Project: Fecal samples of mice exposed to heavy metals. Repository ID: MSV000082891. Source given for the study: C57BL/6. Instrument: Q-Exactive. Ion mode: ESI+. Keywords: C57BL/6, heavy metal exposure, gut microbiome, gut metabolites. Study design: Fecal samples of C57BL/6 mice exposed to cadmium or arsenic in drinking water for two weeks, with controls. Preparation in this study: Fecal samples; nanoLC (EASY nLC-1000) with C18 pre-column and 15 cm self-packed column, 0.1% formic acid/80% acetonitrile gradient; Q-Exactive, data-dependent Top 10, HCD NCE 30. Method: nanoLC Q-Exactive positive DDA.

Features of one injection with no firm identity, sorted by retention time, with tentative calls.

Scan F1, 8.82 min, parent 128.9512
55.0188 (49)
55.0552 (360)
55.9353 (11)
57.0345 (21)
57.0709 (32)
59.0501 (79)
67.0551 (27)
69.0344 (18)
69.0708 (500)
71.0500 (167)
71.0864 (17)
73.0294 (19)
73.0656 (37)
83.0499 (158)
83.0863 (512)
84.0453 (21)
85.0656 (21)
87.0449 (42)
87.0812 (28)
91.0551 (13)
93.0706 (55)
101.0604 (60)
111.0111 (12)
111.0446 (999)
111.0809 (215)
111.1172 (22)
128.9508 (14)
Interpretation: Tentative composition C2H3Cl2O2+. This spectrum alone may not be enough to confirm it. Some main peaks are unassigned, so the spectrum may be mixed.

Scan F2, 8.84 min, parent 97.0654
53.0032 (30) "C3HO+ (C3H8 lost)"
53.0397 (12)
55.0188 (69) "C3H3O+ (C3H6 lost)"
55.0552 (169) "C4H7+ (C2H2O lost)"
56.9658 (38)
60.9874 (328)
67.0552 (59) "C5H7+ (CH2O lost)"
69.0344 (568) "C4H5O+ (C2H4 lost)"
69.0708 (141) "C5H9+ (CO lost)"
78.9978 (743)
79.0183 (46)
79.0550 (205) "C6H7+ (H2O lost)"
86.0072 (24)
95.0499 (33)
97.0654 (999) "precursor"
Interpretation: Tentative composition C6H9O+. This ion alone may not settle the call. Confidence 0.88.

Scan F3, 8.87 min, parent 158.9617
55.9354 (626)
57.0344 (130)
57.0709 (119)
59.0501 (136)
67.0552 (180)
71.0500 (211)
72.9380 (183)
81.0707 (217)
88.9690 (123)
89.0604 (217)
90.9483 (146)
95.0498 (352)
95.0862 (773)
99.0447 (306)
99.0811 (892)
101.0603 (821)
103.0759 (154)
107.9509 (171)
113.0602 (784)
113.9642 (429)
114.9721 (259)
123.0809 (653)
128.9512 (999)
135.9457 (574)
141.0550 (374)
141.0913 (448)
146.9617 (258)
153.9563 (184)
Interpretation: Likely inorganic or metal-containing ion. A better scan would help confirm this. Confidence 0.78.
